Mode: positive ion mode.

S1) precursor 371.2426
# >30%
97.101 [C7H13+]; 125.096; 127.112 [C8H15O+]; 189.112 [C9H17O4+]; 371.243 [C20H35O6+ (precursor)]
# 5-30%
79.054 [C6H7+]; 81.070 [C6H9+]; 83.086 [C6H11+]; 93.070 [C7H9+]; 107.085 [C8H11+]; 109.101 [C8H13+]; 135.080; 153.091 [C9H13O2+]; 171.101 [C9H15O3+]; 227.128 [C12H19O4+]
# <5%
111.080 [C7H11O+]; 143.106 [C8H15O2+]
Interpretation: C20H35O6+; most likely C20H34O6 as [M+H]+. No structure assigned. It comes off at 5.5 min.

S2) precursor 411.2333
# >30%
411.234 [C20H36NaO7+ (precursor)]
# 5-30%
81.070 [C6H9+]; 93.070 [C7H9+]; 95.085 [C7H11+]; 107.085 [C8H11+]; 109.101 [C8H13+]; 119.085 [C9H11+]; 121.101; 125.096; 131.085 [C10H11+]; 133.101 [C10H13+]; 145.101 [C11H13+]; 147.116 [C11H15+]; 159.117 [C12H15+]
# <5%
79.054 [C6H7+]; 83.049 [C5H7O+]; 83.085 [C6H11+]; 85.065 [C5H9O+]; 91.054 [C7H7+]; 97.065 [C6H9O+]; 99.044 [C5H7O2+]; 99.080 [C6H11O+]; 105.070 [C8H9+]; 109.064 [C7H9O+]; 111.080 [C7H11O+]; 123.080; 127.111 [C8H15O+]; 135.080; 135.116 [C10H15+]; 149.096 [C10H13O+]; 149.132 [C11H17+]; 151.112 [C10H15O+]; 157.101 [C12H13+]; 161.132 [C12H17+]; 173.133 [C13H17+]; 201.164 [C15H21+]
Interpretation: Tentative composition C20H36NaO7+. It comes off at 5.5 min.

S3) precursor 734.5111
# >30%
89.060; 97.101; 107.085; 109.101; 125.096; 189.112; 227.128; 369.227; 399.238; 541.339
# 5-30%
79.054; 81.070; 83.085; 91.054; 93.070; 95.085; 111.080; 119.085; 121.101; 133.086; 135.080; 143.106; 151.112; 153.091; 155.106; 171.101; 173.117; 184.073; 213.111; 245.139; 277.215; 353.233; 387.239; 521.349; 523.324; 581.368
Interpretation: Small ions: 173.117 C9H17O3+, 171.101 C9H15O3+, 155.106 C9H15O2+, 151.112 C10H15O+, 143.106 C8H15O2+, 133.086 C6H13O3+, 119.085 C9H11+, 111.080 C7H11O+, 109.101 C8H13+, 107.085 C8H11+, 97.101 C7H13+, 95.085 C7H11+, 93.070 C7H9+, 91.054 C7H7+, 89.060 C4H9O2+, 83.085 C6H11+, 81.070 C6H9+, 79.054 C6H7+. It comes off at 5.5 min.

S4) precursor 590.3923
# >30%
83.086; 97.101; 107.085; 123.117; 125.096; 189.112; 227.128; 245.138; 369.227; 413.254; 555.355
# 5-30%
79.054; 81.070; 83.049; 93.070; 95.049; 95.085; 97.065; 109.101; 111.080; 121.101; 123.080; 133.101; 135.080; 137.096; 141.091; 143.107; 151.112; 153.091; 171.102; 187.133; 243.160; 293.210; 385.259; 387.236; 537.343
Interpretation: Losses from the precursor: H2O + NH3 to 555.355. Small ions: 171.102 C9H15O3+, 153.091 C9H13O2+, 151.112 C10H15O+, 143.107 C8H15O2+, 141.091 C8H13O2+, 137.096 C9H13O+, 133.101 C10H13+, 123.117 C9H15+, 111.080 C7H11O+, 109.101 C8H13+, 107.085 C8H11+, 97.101 C7H13+, 97.065 C6H9O+, 95.085 C7H11+, 95.049 C6H7O+, 93.070 C7H9+, 83.086 C6H11+, 83.049 C5H7O+, 81.070 C6H9+, 79.054 C6H7+. It comes off at 5.5 min.

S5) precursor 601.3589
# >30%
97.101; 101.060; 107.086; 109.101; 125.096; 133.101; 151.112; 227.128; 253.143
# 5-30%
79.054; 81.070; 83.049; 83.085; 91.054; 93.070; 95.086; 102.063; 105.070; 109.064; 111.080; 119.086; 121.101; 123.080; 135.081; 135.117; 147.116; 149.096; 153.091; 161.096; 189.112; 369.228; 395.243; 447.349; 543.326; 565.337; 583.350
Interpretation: Losses from the precursor: 2 H2O to 565.337. Formula candidates: C31H53O11+ (96% of fragment height); C32H49N4O7+ (100% of fragment height). Under C31H53O11+: fragment formulas: 565.337 C31H49O9+, 395.243 C22H35O6+, 369.228 C20H33O6+, 253.143 C14H21O4+, 227.128 C12H19O4+, 189.112 C9H17O4+, 161.096 C11H13O+, 153.091 C9H13O2+, 151.112 C10H15O+, 149.096 C10H13O+, 147.116 C11H15+, 135.117 C10H15+, 133.101 C10H13+, 119.086 C9H11+, 111.080 C7H11O+, 109.101 C8H13+, 109.064 C7H9O+, 107.086 C8H11+, 105.070 C8H9+, 101.060 C5H9O2+, 97.101 C7H13+, 95.086 C7H11+, 93.070 C7H9+, 91.054 C7H7+, 83.085 C6H11+, 83.049 C5H7O+, 81.070 C6H9+, 79.054 C6H7+. It comes off at 5.4 min.

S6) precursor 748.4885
# >30%
83.086 [C6H11+]; 97.101 [C7H13+]; 111.080 [C7H11O+]; 125.096; 175.096 [C8H15O4+]; 189.112 [C9H17O4+]; 213.112 [C11H17O4+]; 227.128 [C12H19O4+]; 383.206 [C20H31O7+]; 401.216 [C20H33O8+]; 555.318
# 5-30%
79.054 [C6H7+]; 81.070 [C6H9+]; 93.070 [C7H9+]; 95.085 [C7H11+]; 97.065 [C6H9O+]; 107.085 [C8H11+]; 109.101 [C8H13+]; 121.101; 133.101 [C10H13+]; 139.075 [C8H11O2+]; 151.112 [C10H15O+]; 153.091 [C9H13O2+]; 157.086 [C8H13O3+]; 171.101 [C9H15O3+]; 245.138 [C12H21O5+]; 277.215 [C18H29O2+]; 385.223 [C20H33O7+]; 399.238 [C21H35O7+]; 425.254 [C23H37O7+]; 439.269 [C24H39O7+]; 507.331; 521.348; 537.302; 577.336; 595.343
Interpretation: C38H70NO13+; most likely C38H66O13 as [M+NH4]+. No structure assigned. It comes off at 5.4 min.

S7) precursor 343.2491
# >30%
79.054 [C6H7+]; 81.070 [C6H9+]; 95.085 [C7H11+]; 97.101 [C7H13+]; 105.033 [C7H5O+]; 107.086 [C8H11+]; 109.101 [C8H13+]; 119.086 [C9H11+]; 121.101; 125.096; 127.112 [C8H15O+]; 149.060 [C9H9O2+]; 149.132 [C11H17+]; 189.127
# 5-30%
83.086 [C6H11+]; 93.070 [C7H9+]; 95.049 [C6H7O+]; 105.070 [C8H9+]; 109.065 [C7H9O+]; 111.080 [C7H11O+]; 123.080; 131.086 [C10H11+]; 133.101 [C10H13+]; 135.080; 137.096 [C9H13O+]; 145.102 [C11H13+]; 147.080 [C10H11O+]; 147.117 [C11H15+]; 157.101 [C12H13+]; 159.117 [C12H15+]; 161.132 [C12H17+]; 171.117 [C13H15+]; 173.132 [C13H17+]; 177.127 [C12H17O+]; 215.179 [C16H23+]; 325.253
Interpretation: Tentative composition C19H35O5+. It comes off at 5.4 min.

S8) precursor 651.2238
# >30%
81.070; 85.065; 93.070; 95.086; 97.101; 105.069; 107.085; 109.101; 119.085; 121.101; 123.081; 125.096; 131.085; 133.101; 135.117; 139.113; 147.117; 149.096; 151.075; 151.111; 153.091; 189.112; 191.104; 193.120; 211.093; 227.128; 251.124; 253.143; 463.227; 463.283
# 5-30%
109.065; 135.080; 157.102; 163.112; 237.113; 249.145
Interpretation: Small ions: 163.112 C11H15O+, 149.096 C10H13O+, 147.117 C11H15+, 135.117 C10H15+, 133.101 C10H13+, 131.085 C10H11+, 119.085 C9H11+, 109.101 C8H13+, 109.065 C7H9O+, 107.085 C8H11+, 105.069 C8H9+, 97.101 C7H13+, 95.086 C7H11+, 93.070 C7H9+, 85.065 C5H9O+, 81.070 C6H9+. Formula candidates: C29H40NaO15+ (95% of fragment height). It comes off at 5.5 min.

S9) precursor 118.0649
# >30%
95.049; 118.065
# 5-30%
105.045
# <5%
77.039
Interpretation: Tentative composition C8H8N+. It comes off at 5.4 min.

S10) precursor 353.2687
# >30%
79.054 [C6H7+]; 81.070 [C6H9+]; 93.070 [C7H9+]; 95.085 [C7H11+]; 107.085 [C8H11+]; 109.101 [C8H13+]; 121.101; 135.117 [C10H15+]; 149.132 [C11H17+]; 243.211 [C18H27+]; 261.221 [C18H29O+ (loss of C3H8O3)]
# 5-30%
83.086 [C6H11+]; 85.065 [C5H9O+]; 91.054 [C7H7+]; 99.080 [C6H11O+]; 105.070 [C8H9+]; 117.070 [C9H9+]; 119.085 [C9H11+]; 123.117 [C9H15+]; 131.085 [C10H11+]; 133.101 [C10H13+]; 137.132 [C10H17+]; 145.101 [C11H13+]; 147.117 [C11H15+]; 159.117 [C12H15+]; 161.132 [C12H17+]; 163.148 [C12H19+]; 165.127 [C11H17O+]; 173.132 [C13H17+]; 175.148 [C13H19+]; 177.164 [C13H21+]; 187.148 [C14H19+]; 201.163; 233.226 [C17H29+]; 335.259 [C21H35O3+ (loss of H2O)]; 353.269 [C21H37O4+ (precursor)]
Interpretation: A weak lead: MG 18:3, C21H36O4, [M+H]+. It comes off at 5.5 min.

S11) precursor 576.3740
# >30%
97.101 [C7H13+]; 109.101 [C8H13+]; 125.096; 189.112 [C9H17O4+]; 227.128 [C12H19O4+]; 369.227 [C20H33O6+]; 399.237 [C21H35O7+]; 541.337 [C29H49O9+ (loss of H2O + NH3)]
# 5-30%
79.054 [C6H7+]; 81.070 [C6H9+]; 83.049 [C5H7O+]; 83.086 [C6H11+]; 85.065 [C5H9O+]; 91.054 [C7H7+]; 93.070 [C7H9+]; 95.049 [C6H7O+]; 95.085 [C7H11+]; 97.065 [C6H9O+]; 101.060 [C5H9O2+]; 107.085 [C8H11+]; 111.080 [C7H11O+]; 119.085 [C9H11+]; 123.080; 135.080; 143.106 [C8H15O2+]; 153.091 [C9H13O2+]; 155.107 [C9H15O2+]; 171.101 [C9H15O3+]; 173.117 [C9H17O3+]; 227.105; 229.143 [C12H21O4+]; 245.138 [C12H21O5+]; 353.232 [C20H33O5+]; 371.242 [C20H35O6+]; 387.237 [C20H35O7+]; 523.325 [C29H47O8+ (loss of 2 H2O + NH3)]
Interpretation: Tentative composition C29H54NO10+. It comes off at 5.5 min.

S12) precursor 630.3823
# >30%
125.096; 163.112 [C11H15O+]; 189.112 [C9H17O4+]; 227.128 [C12H19O4+]; 369.227 [C20H33O6+]
# 5-30%
79.054 [C6H7+]; 81.070 [C6H9+]; 83.049 [C5H7O+]; 83.086 [C6H11+]; 93.070 [C7H9+]; 95.085 [C7H11+]; 97.101 [C7H13+]; 99.044 [C5H7O2+]; 105.070 [C8H9+]; 107.085 [C8H11+]; 109.101 [C8H13+]; 119.086 [C9H11+]; 121.101; 123.080; 133.101 [C10H13+]; 135.080; 135.117 [C10H15+]; 143.106 [C8H15O2+]; 145.101 [C11H13+]; 151.111 [C10H15O+]; 153.091 [C9H13O2+]; 181.122 [C11H17O2+]; 245.139 [C12H21O5+]; 283.154 [C15H23O5+]; 387.237 [C20H35O7+]; 425.253 [C23H37O7+]; 453.248 [C24H37O8+]; 595.345 [C32H51O10+ (loss of H2O + NH3)]
# <5%
95.049 [C6H7O+]; 149.096 [C10H13O+]; 171.101 [C9H15O3+]
Interpretation: C32H56NO11+; most likely C32H52O11 as [M+NH4]+. No structure assigned. It comes off at 5.5 min.

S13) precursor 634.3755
# >30%
97.101 [C7H13+]; 125.096; 189.112 [C9H17O4+]; 227.128 [C12H19O4+]; 241.143 [C13H21O4+]; 411.237 [C22H35O7+]; 415.233 [C21H35O8+]; 429.248 [C22H37O8+]; 581.331 [C31H49O10+ (loss of 2 H2O + NH3)]
# 5-30%
81.070 [C6H9+]; 83.049 [C5H7O+]; 83.086 [C6H11+]; 93.070 [C7H9+]; 95.086 [C7H11+]; 97.065 [C6H9O+]; 107.086 [C8H11+]; 111.080 [C7H11O+]; 121.101; 135.080; 135.117 [C10H15+]; 139.111 [C9H15O+]; 153.091 [C9H13O2+]; 171.101 [C9H15O3+]; 175.097 [C8H15O4+]; 203.127 [C10H19O4+]; 213.112 [C11H17O4+]; 217.144 [C11H21O4+]; 245.138 [C12H21O5+]; 255.158 [C14H23O4+]; 383.206 [C20H31O7+]; 397.221 [C21H33O7+]; 401.218 [C20H33O8+]; 425.253 [C23H37O7+]; 443.265 [C23H39O8+]; 563.321 [C31H47O9+ (loss of H9NO3)]; 599.342 [C31H51O11+ (loss of H2O + NH3)]
Interpretation: Tentative composition C31H56NO12+. It comes off at 5.4 min.

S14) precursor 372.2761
# >30%
83.086 [C6H11+]; 91.054 [C7H7+]; 93.070 [C7H9+]; 97.101 [C7H13+]; 98.104; 125.096; 126.099; 189.112 [C9H17O4+]; 190.115
# 5-30%
79.055 [C6H7+]; 81.070 [C6H9+]; 83.049 [C5H7O+]; 84.089; 95.049 [C6H7O+]; 107.086 [C8H11+]; 108.089; 109.101 [C8H13+]; 110.104; 111.080 [C7H11O+]; 119.086 [C9H11+]; 121.101; 127.112 [C8H15O+]; 128.115; 133.102 [C10H13+]; 135.081; 135.117 [C10H15+]; 136.084; 145.101 [C11H13+]; 153.091 [C9H13O2+]; 193.122 [C12H17O2+]; 227.128 [C12H19O4+]; 228.132; 273.185 [C18H25O2+ (loss of C2H13NO3)]; 291.195 [C18H27O3+ (loss of C2H11NO2)]; 319.227 [C20H31O3+ (loss of 2 H2O + NH3)]; 331.188
Interpretation: Tentative composition C20H38NO5+. A better scan would help confirm this. It comes off at 5.5 min.

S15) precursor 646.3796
# >30%
89.060 [C4H9O2+]; 93.070 [C7H9+]; 97.101 [C7H13+]; 107.085 [C8H11+]; 109.101 [C8H13+]; 125.096; 133.086 [C6H13O3+]; 133.101 [C10H13+]; 151.112 [C10H15O+]; 189.112 [C9H17O4+]; 227.128 [C12H19O4+]; 253.143 [C14H21O4+]; 423.237 [C23H35O7+]
# 5-30%
79.054 [C6H7+]; 81.070 [C6H9+]; 83.049 [C5H7O+]; 83.086 [C6H11+]; 85.065 [C5H9O+]; 85.101 [C6H13+]; 91.054 [C7H7+]; 95.049 [C6H7O+]; 95.085 [C7H11+]; 99.044 [C5H7O2+]; 105.070 [C8H9+]; 109.065 [C7H9O+]; 119.085 [C9H11+]; 121.101; 123.080; 135.080; 149.096 [C10H13O+]; 153.091 [C9H13O2+]; 213.111; 415.230; 441.248 [C23H37O8+]; 593.336; 611.346
Interpretation: Tentative composition C32H56NO12+. This ion alone may not settle the call. It comes off at 5.5 min.

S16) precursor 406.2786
# >30%
97.101 [C7H13+]; 125.096; 189.112 [C9H17O4+]; 201.148 [C11H21O3+]; 227.128; 245.138 [C12H21O5+]; 371.242 [C20H35O6+ (loss of H2O + NH3)]
# 5-30%
81.070 [C6H9+]; 83.086 [C6H11+]; 93.070 [C7H9+]; 95.085 [C7H11+]; 107.085 [C8H11+]; 109.101 [C8H13+]; 127.111 [C8H15O+]; 135.080; 145.122 [C8H17O2+]; 171.101 [C9H15O3+]
Interpretation: Tentative composition C20H40NO7+. It comes off at 5.5 min.

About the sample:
Organism listed for the study: Homo sapiens
MS platform: Q Exactive
Preparation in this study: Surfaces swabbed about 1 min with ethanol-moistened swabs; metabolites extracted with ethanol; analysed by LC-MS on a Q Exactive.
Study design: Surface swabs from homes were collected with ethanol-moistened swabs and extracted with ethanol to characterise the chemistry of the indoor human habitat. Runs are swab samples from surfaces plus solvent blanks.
Extract: ethanol
Setting: house
Material: surface swab
Data set: Homechem LCMS data
Accession: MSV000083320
